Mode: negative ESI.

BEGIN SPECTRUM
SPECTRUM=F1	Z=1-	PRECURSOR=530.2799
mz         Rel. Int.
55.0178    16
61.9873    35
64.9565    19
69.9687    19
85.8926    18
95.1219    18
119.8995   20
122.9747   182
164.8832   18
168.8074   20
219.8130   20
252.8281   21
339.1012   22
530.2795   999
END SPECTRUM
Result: Candidate ion formulas, none certain: C26H44NO8S- (35% of fragment height). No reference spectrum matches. Elutes at 1.6 min. Energy setting: 30.

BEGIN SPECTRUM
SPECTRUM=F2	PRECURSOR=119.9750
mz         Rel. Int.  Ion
61.9872    46
79.9562    543
89.9645    29         CNO2S-
119.9750   999        C2H2NO3S- precursor
END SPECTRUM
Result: Ion C2H2NO3S-, likely [M-H]- of C2H3NO3S; structure open. Elutes at 1.6 min. Energy setting: 30.
Ranked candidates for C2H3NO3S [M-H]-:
- cyanomethanesulfonic acid, N#CCS(=O)(=O)O (0.11)
- oxirene-2-sulfonamide, NS(=O)(=O)C1=CO1 (0.04)
- other (0.85)

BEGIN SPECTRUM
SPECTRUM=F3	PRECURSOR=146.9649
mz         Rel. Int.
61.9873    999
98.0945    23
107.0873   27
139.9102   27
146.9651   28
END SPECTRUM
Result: Likely inorganic or metal-containing ion. Elutes at 1.6 min. Energy setting: 30.

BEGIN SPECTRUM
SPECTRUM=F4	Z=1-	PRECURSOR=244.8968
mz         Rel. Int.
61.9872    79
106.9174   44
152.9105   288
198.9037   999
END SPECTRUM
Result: Likely inorganic or metal-containing ion. Elutes at 1.6 min. Energy setting: 30.

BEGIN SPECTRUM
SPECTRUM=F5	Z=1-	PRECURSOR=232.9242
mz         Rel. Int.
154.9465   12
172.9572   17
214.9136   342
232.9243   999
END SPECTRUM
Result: Likely inorganic or metal-containing ion. Elutes at 1.6 min. Energy setting: 30.

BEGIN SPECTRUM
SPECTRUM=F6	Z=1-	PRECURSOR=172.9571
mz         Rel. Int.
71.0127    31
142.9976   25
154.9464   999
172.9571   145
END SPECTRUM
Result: Likely inorganic or metal-containing ion. Elutes at 1.7 min. Energy setting: 30.

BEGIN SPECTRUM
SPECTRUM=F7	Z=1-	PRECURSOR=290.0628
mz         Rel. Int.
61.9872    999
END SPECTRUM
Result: Likely inorganic or metal-containing ion. Elutes at 1.7 min. Energy setting: 30.

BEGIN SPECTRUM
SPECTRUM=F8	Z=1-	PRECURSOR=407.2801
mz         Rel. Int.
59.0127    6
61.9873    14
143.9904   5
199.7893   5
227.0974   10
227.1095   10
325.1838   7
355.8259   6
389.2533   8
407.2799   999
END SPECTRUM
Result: Tentative composition C24H39O5-. A better scan would help confirm this. Elutes at 1.7 min. Energy setting: 30.

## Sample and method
Sample origin: Mus musculus
MS platform: Thermo Q Exactive HF-X Orbitrap
Genotype: hepatic Pptc7 knockout
Extract: acetonitrile/methanol/water 4/4/2
Material: Liver
Method: HILIC negative mode
Treatment: fasting 18 h
Project: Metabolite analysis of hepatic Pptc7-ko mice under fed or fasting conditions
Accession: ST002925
